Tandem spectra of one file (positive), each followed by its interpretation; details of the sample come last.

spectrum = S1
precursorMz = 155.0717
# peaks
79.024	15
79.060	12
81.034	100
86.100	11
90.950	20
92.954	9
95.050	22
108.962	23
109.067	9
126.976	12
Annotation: Ion C8H11O3+, likely [M+H]+ of C8H10O3; structure open. Estimated probability 0.85. RT 139 s.
Chance of each structure for C8H10O3 [M+H]+: 0.09 Furfuryl propionate, CCC(=O)OCc1ccco1 | 0.08 methyl 3-(furan-3-yl)propanoate, COC(=O)CCc1ccoc1 | 0.04 2H-pyran-2-yl propanoate, CCC(=O)OC1C=CC=CO1 | 0.79 something else
Peaks: 109.067: C7H9O+ | 95.050: C6H7O+ | 81.034: C5H5O+

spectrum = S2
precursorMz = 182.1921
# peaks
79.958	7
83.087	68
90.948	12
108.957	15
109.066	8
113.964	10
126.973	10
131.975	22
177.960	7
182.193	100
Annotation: Best ion formula, uncertain: C12H24N+. RT 144 s.

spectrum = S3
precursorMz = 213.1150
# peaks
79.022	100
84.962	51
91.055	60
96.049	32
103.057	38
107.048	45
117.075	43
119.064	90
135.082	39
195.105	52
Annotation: Best ion formula, uncertain: C12H13N4+. A better scan would help confirm this. Much of the strong signal is not assigned to this ion. RT 141 s.

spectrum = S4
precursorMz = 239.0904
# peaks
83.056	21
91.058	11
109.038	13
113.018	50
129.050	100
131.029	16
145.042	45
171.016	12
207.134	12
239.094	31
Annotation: Best ion formula, uncertain: C10H16NaO5+. This ion alone may not settle the call. Much of the strong signal is not assigned to this ion. RT 148 s.

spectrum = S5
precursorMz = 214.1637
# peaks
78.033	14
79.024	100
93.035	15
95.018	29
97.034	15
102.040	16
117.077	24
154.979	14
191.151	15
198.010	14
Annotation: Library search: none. No confident formula. RT 144 s.

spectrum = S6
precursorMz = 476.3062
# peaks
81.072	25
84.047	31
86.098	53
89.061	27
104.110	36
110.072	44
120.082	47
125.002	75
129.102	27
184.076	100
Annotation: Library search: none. No confident formula. Low-mass fragments fit 104.110 C5H14NO+, 89.061 C4H9O2+, 86.098 C5H12N+, 84.047 C4H6NO+, 81.072 C6H9+. Often a marker: 104.110 (choline), 89.061 (polyethylene glycol unit), 84.047 (glutamate or glutamine fragment); isomers are possible. RT 140 s.

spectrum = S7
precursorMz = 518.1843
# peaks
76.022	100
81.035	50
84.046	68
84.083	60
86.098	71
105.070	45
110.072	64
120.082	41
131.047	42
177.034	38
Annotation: Ion C21H32N3O10S+, likely [M+H]+ of C21H31N3O10S; structure open. Class: Carboxylic acids and derivatives. A better scan would help confirm this. Estimated probability 0.76. RT 142 s.
Peaks: 131.047: C4H7N2O3+ | 120.082: C8H10N+ | 110.072: C5H8N3+ | 105.070: C8H9+ | 86.098: C5H12N+ | 84.083: C5H10N+ | 84.046: C4H6NO+ | 81.035: C5H5O+ | 76.022: C2H6NS+

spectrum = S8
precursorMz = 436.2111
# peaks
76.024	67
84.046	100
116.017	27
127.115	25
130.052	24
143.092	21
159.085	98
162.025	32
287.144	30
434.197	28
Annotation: Ion C18H34N3O7S+, likely [M+H]+ of C18H33N3O7S; structure open. Estimated probability 0.86. RT 145 s.
Chance of each structure for C18H33N3O7S [M+H]+: 0.06 NC(CCC(=O)NC(CSCCCCCCCCO)C(=O)NCC(=O)O)C(=O)O (in silico) | 0.05 CCCCCC(CCO)SCC(NC(=O)CCC(N)C(=O)O)C(=O)NCC(=O)O (in silico) | 0.03 Glutamyl-S-(C8H17O)-cysteinylglycine, CCCCCCCC(O)SCC(NC(=O)CCC(N)C(=O)O)C(=O)NCC(=O)O | 0.86 something else
Peaks: 162.025: C5H8NO3S+ | 159.085: C8H15OS+ | 143.092: C8H15S+ | 130.052: C5H8NO3+ | 127.115: C8H15O+ | 116.017: C4H6NOS+ | 84.046: C4H6NO+ | 76.024: C2H6NS+

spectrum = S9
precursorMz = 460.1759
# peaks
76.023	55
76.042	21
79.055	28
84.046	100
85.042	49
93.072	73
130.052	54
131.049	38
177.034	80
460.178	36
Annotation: Best ion formula, uncertain: C19H30N3O8S+. Estimated probability 0.61. RT 144 s.
Chance of each structure for C19H29N3O8S [M+H]+: 0.10 CCC=CC=CC(CC(=O)O)SCC(NC(=O)CCC(N)C(=O)O)C(=O)NCC(=O)O (in silico) | 0.90 something else
Peaks: 460.178: precursor | 130.052: C5H8NO3+ | 93.072: C7H9+ | 85.042: C3H5N2O+ | 84.046: C4H6NO+ | 79.055: C6H7+ | 76.023: C2H6NS+

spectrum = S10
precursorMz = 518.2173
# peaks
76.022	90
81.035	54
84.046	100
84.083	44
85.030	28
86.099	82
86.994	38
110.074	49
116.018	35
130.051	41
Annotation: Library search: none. No confident formula. Low-mass fragments fit 85.030 C4H5O2+, 84.083 C5H10N+, 84.046 C4H6NO+. Often a marker: 84.083 (lysine or pipecolate immonium), 84.046 (glutamate or glutamine fragment); isomers are possible. RT 144 s.

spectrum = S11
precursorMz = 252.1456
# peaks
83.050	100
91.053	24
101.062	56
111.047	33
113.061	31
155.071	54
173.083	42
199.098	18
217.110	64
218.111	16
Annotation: Best ion formula, uncertain: C10H22NO6+. This ion alone may not settle the call. Estimated probability 0.78. RT 138 s.
Peaks: 217.110: C10H17O5+ | 199.098: C10H15O4+ | 173.083: C8H13O4+ | 155.071: C8H11O3+ | 113.061: C6H9O2+ | 111.047: C6H7O2+ | 101.062: C5H9O2+ | 91.053: C7H7+ | 83.050: C5H7O+

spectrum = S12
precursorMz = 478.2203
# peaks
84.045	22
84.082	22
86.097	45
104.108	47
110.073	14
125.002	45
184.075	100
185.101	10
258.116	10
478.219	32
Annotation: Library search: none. No confident formula. Low-mass fragments fit 104.108 C5H14NO+, 86.097 C5H12N+, 84.082 C5H10N+. Often a marker: 104.108 (choline), 84.082 (lysine or pipecolate immonium); isomers are possible. RT 142 s.

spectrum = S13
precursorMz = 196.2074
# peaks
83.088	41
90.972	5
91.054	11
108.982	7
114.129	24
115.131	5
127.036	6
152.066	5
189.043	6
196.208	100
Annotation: [M+H]+ of C13H25N, probably N,N-Dicyclohexylmethylamine, CN(C1CCCCC1)C1CCCCC1. Class: Organonitrogen compounds. A better scan would help confirm this. Estimated probability 0.82. RT 145 s.
Chance of each structure for C13H25N [M+H]+: 0.82 N,N-Dicyclohexylmethylamine, CN(C1CCCCC1)C1CCCCC1 | 0.05 N-hept-6-enylcyclohexanamine, C=CCCCCCNC1CCCCC1 | 0.13 something else
Peaks: 196.208: precursor | 114.129: C7H16N+ (piece *N(C)C1CCCCC1) | 83.088: C6H11+ (piece *C1CCCCC1)

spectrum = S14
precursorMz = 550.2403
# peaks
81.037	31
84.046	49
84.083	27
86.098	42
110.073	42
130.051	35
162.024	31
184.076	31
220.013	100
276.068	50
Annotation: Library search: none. No confident formula. Low-mass fragments fit 86.098 C5H12N+, 84.083 C5H10N+, 84.046 C4H6NO+. Often a marker: 84.083 (lysine or pipecolate immonium), 84.046 (glutamate or glutamine fragment); isomers are possible. RT 144 s.

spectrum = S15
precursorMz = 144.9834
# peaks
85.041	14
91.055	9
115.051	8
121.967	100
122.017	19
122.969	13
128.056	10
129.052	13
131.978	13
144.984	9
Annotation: Best ion formula, uncertain: C5H2N2NaS+. Much of the strong signal is not assigned to this ion. RT 143 s.

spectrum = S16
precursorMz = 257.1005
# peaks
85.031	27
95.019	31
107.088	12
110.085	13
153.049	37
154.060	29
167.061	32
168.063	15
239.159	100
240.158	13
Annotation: Best ion formula, uncertain: C11H14N4NaO2+. This ion alone may not settle the call. RT 141 s.

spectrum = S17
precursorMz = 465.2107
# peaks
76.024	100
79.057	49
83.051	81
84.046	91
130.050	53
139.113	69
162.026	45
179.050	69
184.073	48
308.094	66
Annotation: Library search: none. No confident formula. Low-mass fragments fit 84.046 C4H6NO+, 79.057 C6H7+. Often a marker: 84.046 (glutamate or glutamine fragment); isomers are possible. RT 143 s.

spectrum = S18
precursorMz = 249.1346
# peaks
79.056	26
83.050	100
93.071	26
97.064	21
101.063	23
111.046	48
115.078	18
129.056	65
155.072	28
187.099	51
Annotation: Best ion formula, uncertain: C11H21O6+. A better scan would help confirm this. Estimated probability 0.77. RT 146 s.
Chance of each structure for C11H20O6 [M+H]+: 0.07 6-O-[2-(2-hydroxyethoxy)ethyl] 1-O-methyl hexanedioate, COC(=O)CCCCC(=O)OCCOCCO (in silico) | 0.04 CCOC1(C)OC2C(C)OC(OC)C(O)C2O1 | 0.89 something else
Peaks: 187.099: C9H15O4+ | 155.072: C8H11O3+ | 129.056: C6H9O3+ | 115.078: C6H11O2+ | 111.046: C6H7O2+ | 101.063: C5H9O2+ | 93.071: C7H9+ | 83.050: C5H7O+ | 79.056: C6H7+

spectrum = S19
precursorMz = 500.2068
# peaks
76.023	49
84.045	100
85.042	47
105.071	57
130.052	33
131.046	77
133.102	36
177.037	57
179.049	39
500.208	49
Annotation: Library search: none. No confident formula. Low-mass fragments fit 85.042 C3H5N2O+. RT 151 s.

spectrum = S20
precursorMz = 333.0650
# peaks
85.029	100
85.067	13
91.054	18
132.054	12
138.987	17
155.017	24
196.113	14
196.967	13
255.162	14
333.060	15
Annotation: [M+Na]+ of C12H14N4O4S, probably Sulfadimethoxine, COc1cc(NS(=O)(=O)c2ccc(N)cc2)nc(OC)n1. Class: Benzene and substituted derivatives. This ion alone may not settle the call. Estimated probability 0.74. RT 156 s.
Peaks: 132.054: C5H7N3Na+ | 85.067: C5H9O+ | 85.029: C4H5O2+

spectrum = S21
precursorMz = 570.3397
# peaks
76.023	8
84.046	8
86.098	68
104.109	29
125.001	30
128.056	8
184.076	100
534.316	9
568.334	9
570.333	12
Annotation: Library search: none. No confident formula. Low-mass fragments fit 104.109 C5H14NO+, 86.098 C5H12N+, 84.046 C4H6NO+. Often a marker: 104.109 (choline); isomers are possible. RT 152 s.

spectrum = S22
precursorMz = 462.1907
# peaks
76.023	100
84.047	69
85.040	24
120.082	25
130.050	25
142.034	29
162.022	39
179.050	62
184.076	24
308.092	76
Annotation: Best ion formula, uncertain: C19H32N3O8S+. Class: Carboxylic acids and derivatives. Estimated probability 0.76. RT 138 s.
Peaks: 308.092: C10H18N3O6S+ | 162.022: C5H8NO3S+ | 130.050: C5H8NO3+ | 120.082: C8H10N+ | 85.040: C3H5N2O+ | 84.047: C4H6NO+ | 76.023: C2H6NS+

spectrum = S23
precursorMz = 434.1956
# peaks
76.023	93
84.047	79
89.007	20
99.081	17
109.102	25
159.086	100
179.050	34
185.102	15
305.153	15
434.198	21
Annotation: Ion C18H32N3O7S+, likely [M+H]+ of C18H31N3O7S; structure open. Class: Carboxylic acids and derivatives. A better scan would help confirm this. Estimated probability 0.90. RT 147 s.
Chance of each structure for C18H31N3O7S [M+H]+: 0.13 CCCCCC(=O)CCSCC(NC(=O)CCC(N)C(=O)O)C(=O)NCC(=O)O (in silico) | 0.10 CCCCCC(CC=O)SCC(NC(=O)CCC(N)C(=O)O)C(=O)NCC(=O)O | 0.77 something else
Peaks: 434.198: precursor | 185.102: C10H17OS+ | 159.086: C8H15OS+ | 109.102: C8H13+ | 99.081: C6H11O+ | 89.007: C3H5OS+ | 84.047: C4H6NO+ | 76.023: C2H6NS+

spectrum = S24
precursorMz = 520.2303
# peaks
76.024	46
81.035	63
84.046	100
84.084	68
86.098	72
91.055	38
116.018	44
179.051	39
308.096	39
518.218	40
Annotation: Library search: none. No confident formula. Low-mass fragments fit 86.098 C5H12N+, 84.046 C4H6NO+. Often a marker: 84.046 (glutamate or glutamine fragment); isomers are possible. RT 143 s.

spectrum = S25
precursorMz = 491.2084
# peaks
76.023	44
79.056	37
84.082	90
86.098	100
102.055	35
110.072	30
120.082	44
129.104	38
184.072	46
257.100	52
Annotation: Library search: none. No confident formula. Low-mass fragments fit 102.055 C4H8NO2+, 86.098 C5H12N+, 84.082 C5H10N+, 79.056 C6H7+. Often a marker: 84.082 (lysine or pipecolate immonium); isomers are possible. RT 139 s.

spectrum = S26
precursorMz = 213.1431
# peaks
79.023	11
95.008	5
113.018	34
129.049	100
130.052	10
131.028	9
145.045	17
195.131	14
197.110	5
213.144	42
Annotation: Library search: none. Ranked ion formulas (unconfirmed): C11H21N2S+, score 0.13. RT 149 s.

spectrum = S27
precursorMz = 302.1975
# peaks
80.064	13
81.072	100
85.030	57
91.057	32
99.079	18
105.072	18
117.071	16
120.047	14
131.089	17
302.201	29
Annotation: Ion C15H28NO5+, likely [M+H]+ of C15H27NO5; structure open. A better scan would help confirm this. Estimated probability 0.71. RT 140 s.
Peaks: 302.201: precursor | 131.089: C10H11+ | 120.047: C7H6NO+ | 117.071: C9H9+ | 105.072: C8H9+ | 85.030: C4H5O2+ | 81.072: C6H9+

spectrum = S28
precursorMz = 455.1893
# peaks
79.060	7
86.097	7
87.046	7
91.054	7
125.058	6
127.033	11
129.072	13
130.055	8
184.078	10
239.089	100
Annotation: Tentatively Lactone G (AA-DEG), O=C1CCCCC(=O)OCCOCCO1 (C10H16O5, [2M+Na]+). This ion alone may not settle the call. Estimated probability 0.56. RT 147 s.
Peaks: 129.072: C10H9+ | 125.058: C5H10NaO2+ | 87.046: C4H7O2+

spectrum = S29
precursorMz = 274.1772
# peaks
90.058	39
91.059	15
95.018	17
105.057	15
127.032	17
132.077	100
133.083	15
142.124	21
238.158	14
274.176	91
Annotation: Best ion formula, uncertain: C12H24N3O4+. Class: Carboxylic acids and derivatives. A better scan would help confirm this. Estimated probability 0.81. RT 139 s.
Peaks: 274.176: precursor | 238.158: C12H20N3O2+ | 142.124: C8H16NO+ | 132.077: C4H10N3O2+ | 105.057: C4H9O3+

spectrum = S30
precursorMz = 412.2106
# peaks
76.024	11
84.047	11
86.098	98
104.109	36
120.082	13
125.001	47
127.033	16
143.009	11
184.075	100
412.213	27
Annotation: Tentatively the lipid LPC 9:1;O (C17H34NO8P, [M+H]+). Estimated probability 0.84. RT 141 s.
Peaks: 412.213: precursor | 184.075: C5H15NO4P+ | 125.001: C2H6O4P+ | 120.082: C8H10N+ | 104.109: C5H14NO+ | 86.098: C5H12N+ | 84.047: C4H6NO+

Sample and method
Instrument: maXis
Run type: pooled QC
Project: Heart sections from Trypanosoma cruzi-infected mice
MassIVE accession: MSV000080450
